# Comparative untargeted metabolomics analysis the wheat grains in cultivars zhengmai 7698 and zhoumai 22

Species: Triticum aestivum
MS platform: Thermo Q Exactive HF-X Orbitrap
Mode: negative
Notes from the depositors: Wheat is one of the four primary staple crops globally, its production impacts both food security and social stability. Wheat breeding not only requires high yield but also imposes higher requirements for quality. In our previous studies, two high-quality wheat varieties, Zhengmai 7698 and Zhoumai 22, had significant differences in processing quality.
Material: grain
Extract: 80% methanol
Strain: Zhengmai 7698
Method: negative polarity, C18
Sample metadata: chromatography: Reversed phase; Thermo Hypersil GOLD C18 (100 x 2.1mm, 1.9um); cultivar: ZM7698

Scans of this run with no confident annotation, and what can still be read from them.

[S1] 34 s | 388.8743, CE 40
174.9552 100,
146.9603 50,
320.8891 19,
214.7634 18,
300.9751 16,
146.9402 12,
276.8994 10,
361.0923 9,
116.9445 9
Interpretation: Likely inorganic or metal-containing ion.

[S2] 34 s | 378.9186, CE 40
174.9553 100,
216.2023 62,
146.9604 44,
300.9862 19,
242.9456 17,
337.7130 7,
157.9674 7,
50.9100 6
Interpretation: Likely inorganic or metal-containing ion.

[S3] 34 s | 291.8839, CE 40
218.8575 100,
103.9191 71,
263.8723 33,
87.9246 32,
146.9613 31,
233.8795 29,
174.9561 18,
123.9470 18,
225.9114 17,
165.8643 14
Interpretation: Likely inorganic or metal-containing ion.

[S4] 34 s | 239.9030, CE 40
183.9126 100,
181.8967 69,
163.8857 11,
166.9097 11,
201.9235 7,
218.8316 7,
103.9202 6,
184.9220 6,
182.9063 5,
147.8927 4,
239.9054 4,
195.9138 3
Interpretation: Likely inorganic or metal-containing ion.

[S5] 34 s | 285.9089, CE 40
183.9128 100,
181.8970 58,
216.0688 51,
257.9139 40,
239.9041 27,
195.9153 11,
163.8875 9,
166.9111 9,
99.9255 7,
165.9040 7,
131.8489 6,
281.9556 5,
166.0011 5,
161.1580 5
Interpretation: Likely inorganic or metal-containing ion.

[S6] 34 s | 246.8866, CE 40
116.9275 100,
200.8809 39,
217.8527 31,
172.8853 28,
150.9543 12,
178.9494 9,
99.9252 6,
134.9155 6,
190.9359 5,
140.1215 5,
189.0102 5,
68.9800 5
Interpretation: Likely inorganic or metal-containing ion.

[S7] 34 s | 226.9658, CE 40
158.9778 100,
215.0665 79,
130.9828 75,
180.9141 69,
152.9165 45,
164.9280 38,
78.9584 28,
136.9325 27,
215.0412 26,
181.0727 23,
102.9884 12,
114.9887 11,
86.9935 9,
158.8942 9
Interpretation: Likely inorganic or metal-containing ion. The spectrum may be mixed.

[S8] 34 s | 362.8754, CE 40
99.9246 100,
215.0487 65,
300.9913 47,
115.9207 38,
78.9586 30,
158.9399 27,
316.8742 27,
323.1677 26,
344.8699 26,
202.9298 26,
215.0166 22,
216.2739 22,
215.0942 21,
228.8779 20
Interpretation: Likely inorganic or metal-containing ion.

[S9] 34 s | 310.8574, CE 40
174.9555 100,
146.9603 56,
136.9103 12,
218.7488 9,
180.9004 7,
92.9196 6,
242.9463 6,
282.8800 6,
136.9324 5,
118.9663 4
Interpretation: Likely inorganic or metal-containing ion. The spectrum may be mixed.

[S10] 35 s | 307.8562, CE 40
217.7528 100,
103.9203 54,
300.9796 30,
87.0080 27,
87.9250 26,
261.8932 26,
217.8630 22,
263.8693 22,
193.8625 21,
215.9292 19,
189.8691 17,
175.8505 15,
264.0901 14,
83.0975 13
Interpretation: Best ion formula, uncertain: C7H4Br2NO3-. Some main peaks are unassigned, so the spectrum may be mixed.

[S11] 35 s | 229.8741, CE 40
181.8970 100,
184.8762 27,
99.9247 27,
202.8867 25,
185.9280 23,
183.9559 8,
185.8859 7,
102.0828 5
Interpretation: Likely inorganic or metal-containing ion.

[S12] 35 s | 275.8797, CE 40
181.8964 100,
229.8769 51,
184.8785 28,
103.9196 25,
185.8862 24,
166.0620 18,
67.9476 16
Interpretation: Likely inorganic or metal-containing ion.

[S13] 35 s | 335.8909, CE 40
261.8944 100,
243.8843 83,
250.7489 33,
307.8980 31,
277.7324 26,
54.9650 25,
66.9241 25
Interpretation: Likely inorganic or metal-containing ion.

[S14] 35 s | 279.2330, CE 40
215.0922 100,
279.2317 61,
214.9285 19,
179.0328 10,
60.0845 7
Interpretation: Best ion formula, uncertain: C18H31O2-. Some main peaks are unassigned, so the spectrum may be mixed. The spectrum may be mixed.

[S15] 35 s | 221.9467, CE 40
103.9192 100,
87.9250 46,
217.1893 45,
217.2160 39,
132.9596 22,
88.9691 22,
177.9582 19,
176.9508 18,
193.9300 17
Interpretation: Likely inorganic or metal-containing ion.

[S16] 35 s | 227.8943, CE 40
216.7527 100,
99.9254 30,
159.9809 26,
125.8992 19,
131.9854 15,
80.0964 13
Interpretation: Likely inorganic or metal-containing ion.

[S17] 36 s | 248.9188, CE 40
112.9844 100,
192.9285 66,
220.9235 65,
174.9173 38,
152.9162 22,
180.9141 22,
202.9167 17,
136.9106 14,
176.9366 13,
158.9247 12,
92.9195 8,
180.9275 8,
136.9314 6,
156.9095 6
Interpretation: Likely inorganic or metal-containing ion. The spectrum may be mixed.

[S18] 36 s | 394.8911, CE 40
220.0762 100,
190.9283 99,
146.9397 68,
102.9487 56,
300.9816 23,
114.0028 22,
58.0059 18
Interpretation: Likely inorganic or metal-containing ion.

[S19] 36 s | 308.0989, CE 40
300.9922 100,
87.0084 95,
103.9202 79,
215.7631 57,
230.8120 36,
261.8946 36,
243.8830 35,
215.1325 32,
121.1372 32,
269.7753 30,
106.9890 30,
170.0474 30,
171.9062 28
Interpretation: Best ion formula, uncertain: C11H18NO9-. Some main peaks are unassigned, so the spectrum may be mixed. The spectrum may be mixed.

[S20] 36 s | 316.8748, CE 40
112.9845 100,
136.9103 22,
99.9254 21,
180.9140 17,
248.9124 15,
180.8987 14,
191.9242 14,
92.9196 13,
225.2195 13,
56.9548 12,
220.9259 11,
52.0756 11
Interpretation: Likely inorganic or metal-containing ion. The spectrum may be mixed.

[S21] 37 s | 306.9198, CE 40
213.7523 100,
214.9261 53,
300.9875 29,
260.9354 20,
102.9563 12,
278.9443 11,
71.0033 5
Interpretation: Likely inorganic or metal-containing ion. The spectrum may be mixed.

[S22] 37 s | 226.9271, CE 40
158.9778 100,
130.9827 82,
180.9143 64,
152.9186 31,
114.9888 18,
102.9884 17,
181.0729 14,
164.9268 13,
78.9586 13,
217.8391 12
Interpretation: Likely inorganic or metal-containing ion. The spectrum may be mixed.

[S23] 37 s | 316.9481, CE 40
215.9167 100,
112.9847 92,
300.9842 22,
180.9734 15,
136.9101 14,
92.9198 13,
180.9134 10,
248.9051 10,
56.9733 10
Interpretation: Likely inorganic or metal-containing ion.

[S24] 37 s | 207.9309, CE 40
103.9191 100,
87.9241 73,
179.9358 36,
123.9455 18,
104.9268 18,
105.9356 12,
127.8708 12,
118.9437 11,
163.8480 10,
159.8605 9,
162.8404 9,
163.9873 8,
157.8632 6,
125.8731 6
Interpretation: Likely inorganic or metal-containing ion.

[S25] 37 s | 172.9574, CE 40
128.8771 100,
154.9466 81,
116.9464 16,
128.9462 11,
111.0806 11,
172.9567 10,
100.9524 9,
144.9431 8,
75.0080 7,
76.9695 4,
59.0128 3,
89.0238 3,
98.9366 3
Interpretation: Likely inorganic or metal-containing ion. The spectrum may be mixed.

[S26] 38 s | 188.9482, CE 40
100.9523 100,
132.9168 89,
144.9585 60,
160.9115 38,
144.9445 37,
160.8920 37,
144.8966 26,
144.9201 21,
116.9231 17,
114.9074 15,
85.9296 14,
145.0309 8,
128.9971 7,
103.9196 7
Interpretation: Likely inorganic or metal-containing ion. The spectrum may be mixed.

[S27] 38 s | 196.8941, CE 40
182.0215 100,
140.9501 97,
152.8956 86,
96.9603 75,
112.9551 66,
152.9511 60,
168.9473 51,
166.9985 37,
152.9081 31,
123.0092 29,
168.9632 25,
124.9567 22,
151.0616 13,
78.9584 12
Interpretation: Likely inorganic or metal-containing ion. The spectrum may be mixed.

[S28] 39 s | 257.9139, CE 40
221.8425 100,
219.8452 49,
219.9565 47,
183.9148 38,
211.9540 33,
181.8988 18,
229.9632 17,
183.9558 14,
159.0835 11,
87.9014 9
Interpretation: Likely inorganic or metal-containing ion.

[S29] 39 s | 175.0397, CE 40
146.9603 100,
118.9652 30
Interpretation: Best ion formula, uncertain: C10H7O3-. Another ion of the same compound would help confirm this. Some main peaks are unassigned, so the spectrum may be mixed. The spectrum may be mixed.
